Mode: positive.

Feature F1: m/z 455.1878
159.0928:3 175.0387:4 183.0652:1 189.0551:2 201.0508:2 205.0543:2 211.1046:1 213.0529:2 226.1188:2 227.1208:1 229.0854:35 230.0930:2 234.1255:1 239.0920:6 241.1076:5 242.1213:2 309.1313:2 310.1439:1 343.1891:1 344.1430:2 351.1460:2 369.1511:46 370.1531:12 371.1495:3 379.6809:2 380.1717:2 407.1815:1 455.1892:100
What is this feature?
Likely formula C20H32O10 ([M+Na]+, ion C20H32NaO10+). (p = 0.79). It comes off at 164 s.
Assigned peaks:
  455.1892 = C20H32NaO10+ (precursor)
  369.1511 = C16H26NaO8+ (C4H6O2 lost)
  309.1313 = C14H22NaO6+
  241.1076 = C12H17O5+
  239.0920 = C12H15O5+
  229.0854 = C14H13O3+
  189.0551 = C11H9O3+
  175.0387 = C10H7O3+

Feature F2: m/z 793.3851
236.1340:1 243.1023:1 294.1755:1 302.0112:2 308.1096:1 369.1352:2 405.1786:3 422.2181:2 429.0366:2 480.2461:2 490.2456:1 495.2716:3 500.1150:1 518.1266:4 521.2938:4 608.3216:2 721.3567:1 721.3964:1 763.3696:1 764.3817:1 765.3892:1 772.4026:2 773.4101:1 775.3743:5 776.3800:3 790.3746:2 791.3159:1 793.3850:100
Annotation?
Precursor loses H2O to 775.3743, CO to 765.3892. It comes off at 270 s.

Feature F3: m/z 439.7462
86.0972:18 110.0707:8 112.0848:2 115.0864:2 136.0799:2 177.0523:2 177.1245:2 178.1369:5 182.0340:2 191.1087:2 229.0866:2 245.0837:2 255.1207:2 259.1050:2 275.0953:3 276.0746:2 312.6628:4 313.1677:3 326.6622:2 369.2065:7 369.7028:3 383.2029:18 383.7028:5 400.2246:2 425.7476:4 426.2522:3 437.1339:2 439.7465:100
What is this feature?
Low-mass fragments fit 115.0864 C5H11N2O+, 110.0707 C5H8N3+. It comes off at 168 s.

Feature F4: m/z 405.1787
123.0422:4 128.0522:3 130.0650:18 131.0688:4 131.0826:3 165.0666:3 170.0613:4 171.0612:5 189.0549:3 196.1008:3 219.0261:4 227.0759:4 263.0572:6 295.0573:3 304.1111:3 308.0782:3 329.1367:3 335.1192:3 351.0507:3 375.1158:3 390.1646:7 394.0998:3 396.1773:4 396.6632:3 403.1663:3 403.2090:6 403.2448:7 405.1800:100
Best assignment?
Ion formula probably C22H26N2NaO4+. It comes off at 270 s.

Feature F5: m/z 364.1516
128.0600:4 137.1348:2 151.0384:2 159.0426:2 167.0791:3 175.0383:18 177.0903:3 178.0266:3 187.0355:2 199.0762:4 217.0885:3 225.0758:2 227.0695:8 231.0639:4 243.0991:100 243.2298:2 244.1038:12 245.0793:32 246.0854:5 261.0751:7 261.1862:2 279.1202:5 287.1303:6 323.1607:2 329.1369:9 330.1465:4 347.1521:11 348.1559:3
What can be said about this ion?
Ion formula probably C20H23NNaO4+. This scan alone may not settle the call. (p = 0.71). It comes off at 270 s.
Assigned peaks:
  243.0991 = C13H16NaO3+
  227.0695 = C14H11O3+
  175.0383 = C10H7O3+

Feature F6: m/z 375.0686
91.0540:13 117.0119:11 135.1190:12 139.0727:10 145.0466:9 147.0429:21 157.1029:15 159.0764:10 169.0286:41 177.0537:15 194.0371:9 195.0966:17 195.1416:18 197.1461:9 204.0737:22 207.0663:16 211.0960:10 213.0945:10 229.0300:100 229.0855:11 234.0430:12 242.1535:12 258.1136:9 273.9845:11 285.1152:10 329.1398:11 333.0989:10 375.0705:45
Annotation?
Ion formula probably C16H16NaO9+. This scan alone may not settle the call. It comes off at 175 s.

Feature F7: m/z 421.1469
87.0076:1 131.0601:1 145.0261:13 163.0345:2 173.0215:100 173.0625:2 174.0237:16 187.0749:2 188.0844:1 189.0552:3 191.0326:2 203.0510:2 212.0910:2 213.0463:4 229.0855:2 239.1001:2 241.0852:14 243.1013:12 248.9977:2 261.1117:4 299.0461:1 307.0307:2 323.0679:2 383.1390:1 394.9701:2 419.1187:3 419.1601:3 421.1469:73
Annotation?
Ion formula probably C19H26NaO9+. (p = 0.58). It comes off at 185 s.
Assigned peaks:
  421.1469 = C19H26NaO9+ (precursor)
  261.1117 = C15H17O4+
  243.1013 = C15H15O3+
  173.0215 = C8H6NaO3+
  145.0261 = C7H6NaO2+

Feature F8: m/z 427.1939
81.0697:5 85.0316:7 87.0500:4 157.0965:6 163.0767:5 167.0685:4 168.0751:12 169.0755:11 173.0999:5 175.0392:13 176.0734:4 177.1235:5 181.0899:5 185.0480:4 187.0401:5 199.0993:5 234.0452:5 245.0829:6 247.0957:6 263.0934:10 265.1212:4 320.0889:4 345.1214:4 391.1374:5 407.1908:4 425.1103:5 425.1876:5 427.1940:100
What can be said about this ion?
The ion is C19H32NaO9+. This ion alone may not settle the call. It comes off at 135 s.

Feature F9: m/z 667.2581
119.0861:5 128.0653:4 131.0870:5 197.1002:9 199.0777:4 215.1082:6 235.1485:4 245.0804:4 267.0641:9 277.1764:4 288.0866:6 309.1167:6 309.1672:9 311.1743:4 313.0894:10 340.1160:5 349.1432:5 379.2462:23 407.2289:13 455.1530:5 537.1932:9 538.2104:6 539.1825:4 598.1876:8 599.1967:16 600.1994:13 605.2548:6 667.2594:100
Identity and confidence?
Precursor loses C5H8 to 599.1967. Low-mass fragments fit 119.0861 C9H11+. It comes off at 247 s.

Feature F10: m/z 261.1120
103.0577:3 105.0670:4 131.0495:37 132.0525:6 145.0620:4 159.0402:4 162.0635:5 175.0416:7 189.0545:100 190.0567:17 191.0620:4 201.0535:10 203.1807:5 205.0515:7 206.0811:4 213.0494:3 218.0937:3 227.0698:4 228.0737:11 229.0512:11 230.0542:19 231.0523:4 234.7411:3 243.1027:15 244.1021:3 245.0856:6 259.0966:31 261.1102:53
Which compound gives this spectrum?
Formula candidates: C15H17O4+ (35% of fragment height). Assuming C15H17O4+: assigned ions: 227.0698 C14H11O3+, 189.0545 C11H9O3+, 131.0495 C9H7O+. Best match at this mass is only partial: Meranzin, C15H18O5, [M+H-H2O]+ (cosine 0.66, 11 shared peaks). It comes off at 264 s.

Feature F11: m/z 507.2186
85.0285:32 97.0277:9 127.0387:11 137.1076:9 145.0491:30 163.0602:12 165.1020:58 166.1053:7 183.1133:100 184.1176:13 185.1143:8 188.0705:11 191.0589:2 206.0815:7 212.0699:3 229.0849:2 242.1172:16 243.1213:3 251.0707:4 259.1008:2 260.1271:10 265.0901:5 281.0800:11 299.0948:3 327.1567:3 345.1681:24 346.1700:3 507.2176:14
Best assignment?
Likely formula C21H34N2O12 ([M+H]+, ion C21H35N2O12+). (p = 0.72). It comes off at 143 s.
Assigned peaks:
  507.2176 = C21H35N2O12+ (precursor)
  260.1271 = C15H18NO3+
  242.1172 = C15H16NO2+
  206.0815 = C11H12NO3+
  188.0705 = C11H10NO2+
  183.1133 = C9H15N2O2+
  165.1020 = C9H13N2O+
  163.0602 = C6H11O5+
  145.0491 = C6H9O4+
  137.1076 = C8H13N2+
  127.0387 = C6H7O3+
  97.0277 = C5H5O2+
  85.0285 = C4H5O2+

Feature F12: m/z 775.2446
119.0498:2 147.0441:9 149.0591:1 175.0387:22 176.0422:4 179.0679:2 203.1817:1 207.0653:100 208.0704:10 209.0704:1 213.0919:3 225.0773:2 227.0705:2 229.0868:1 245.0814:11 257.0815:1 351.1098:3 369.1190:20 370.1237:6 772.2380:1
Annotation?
Ion formula probably C37H43O18+. (p = 0.79). It comes off at 199 s.
Assigned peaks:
  369.1190 = C17H21O9+
  245.0814 = C14H13O4+
  207.0653 = C11H11O4+
  175.0387 = C10H7O3+
  147.0441 = C9H7O2+

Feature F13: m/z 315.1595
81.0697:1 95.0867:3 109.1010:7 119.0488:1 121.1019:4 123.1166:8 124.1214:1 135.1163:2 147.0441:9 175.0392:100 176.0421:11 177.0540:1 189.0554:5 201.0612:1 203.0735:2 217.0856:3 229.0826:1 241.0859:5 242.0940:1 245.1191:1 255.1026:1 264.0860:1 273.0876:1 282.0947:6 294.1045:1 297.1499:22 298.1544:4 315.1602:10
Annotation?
Likely formula C19H22O4 ([M+H]+, ion C19H23O4+). (p = 0.73). It comes off at 288 s.
Assigned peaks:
  315.1602 = C19H23O4+ (precursor)
  241.0859 = C15H13O3+ (C4H10O lost)
  189.0554 = C11H9O3+
  175.0392 = C10H7O3+
  147.0441 = C9H7O2+
  123.1166 = C9H15+
  109.1010 = C8H13+

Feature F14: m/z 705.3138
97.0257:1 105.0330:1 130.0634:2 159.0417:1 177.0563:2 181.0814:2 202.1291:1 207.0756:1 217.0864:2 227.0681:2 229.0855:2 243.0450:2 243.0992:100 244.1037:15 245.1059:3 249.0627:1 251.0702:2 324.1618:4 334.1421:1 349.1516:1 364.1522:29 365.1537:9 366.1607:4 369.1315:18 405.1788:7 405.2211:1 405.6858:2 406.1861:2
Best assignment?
Unassigned. It comes off at 269 s.

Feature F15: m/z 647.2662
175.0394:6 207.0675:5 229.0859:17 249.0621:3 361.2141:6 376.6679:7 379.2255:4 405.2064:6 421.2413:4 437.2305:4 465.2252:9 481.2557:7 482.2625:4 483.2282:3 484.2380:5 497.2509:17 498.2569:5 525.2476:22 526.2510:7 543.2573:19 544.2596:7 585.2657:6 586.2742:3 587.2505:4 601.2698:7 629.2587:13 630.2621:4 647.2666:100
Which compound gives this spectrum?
Ion formula probably C31H44NaO13+. (p = 0.73). It comes off at 213 s.
Assigned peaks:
  647.2666 = C31H44NaO13+ (precursor)
  629.2587 = C31H42NaO12+ (H2O lost)
  587.2505 = C31H39O11+ (H5NaO2 lost)
  586.2742 = C30H43NaO10+•
  585.2657 = C30H42NaO10+ (CH2O3 lost)
  497.2509 = C27H38NaO7+
  482.2625 = C27H39NaO6+•
  481.2557 = C27H38NaO6+
  361.2141 = C23H30NaO2+
  229.0859 = C14H13O3+
  175.0394 = C10H7O3+

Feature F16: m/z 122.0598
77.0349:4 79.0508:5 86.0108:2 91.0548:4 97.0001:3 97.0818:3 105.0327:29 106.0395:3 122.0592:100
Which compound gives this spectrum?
The ion is C7H8NO+. Class: Benzene and substituted derivatives. This scan alone may not settle the call. (p = 0.98). It comes off at 260 s.
Assigned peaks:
  122.0592 = C7H8NO+ (precursor)
  105.0327 = C7H5O+ (NH3 lost)

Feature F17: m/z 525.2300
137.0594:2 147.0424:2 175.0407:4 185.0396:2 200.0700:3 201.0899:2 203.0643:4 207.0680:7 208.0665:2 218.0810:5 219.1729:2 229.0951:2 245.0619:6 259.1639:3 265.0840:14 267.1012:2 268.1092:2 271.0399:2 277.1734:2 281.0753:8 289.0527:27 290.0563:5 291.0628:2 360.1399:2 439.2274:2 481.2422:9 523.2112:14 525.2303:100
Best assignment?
The ion is C24H38NaO11+. This scan alone may not settle the call. It comes off at 165 s.

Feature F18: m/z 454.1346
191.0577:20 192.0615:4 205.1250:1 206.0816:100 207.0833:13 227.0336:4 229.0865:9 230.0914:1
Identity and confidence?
Ion formula probably C20H24NO11+. (p = 0.81). It comes off at 137 s.
Assigned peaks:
  229.0865 = C14H13O3+
  206.0816 = C11H12NO3+
  191.0577 = C10H9NO3+•

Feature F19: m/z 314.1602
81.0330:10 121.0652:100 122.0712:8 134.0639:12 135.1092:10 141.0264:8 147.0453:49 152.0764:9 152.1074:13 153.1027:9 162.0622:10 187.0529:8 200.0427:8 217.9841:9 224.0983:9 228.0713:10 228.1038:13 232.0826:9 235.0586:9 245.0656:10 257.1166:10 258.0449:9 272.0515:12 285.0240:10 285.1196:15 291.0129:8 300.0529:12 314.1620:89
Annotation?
Precursor loses C6H10O5 to 152.1074. Low-mass fragments fit 153.1027 C8H13N2O+, 152.1074 C9H14NO+, 121.0652 C8H9O+. It comes off at 158 s.

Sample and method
Sample origin: Citrus sinensis
Instrument: maXis 4G
Preparation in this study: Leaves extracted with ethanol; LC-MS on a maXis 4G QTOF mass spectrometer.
Sample metadata: material: leaf; method: maXis 4G LC-MS; extract: ethanol
Project: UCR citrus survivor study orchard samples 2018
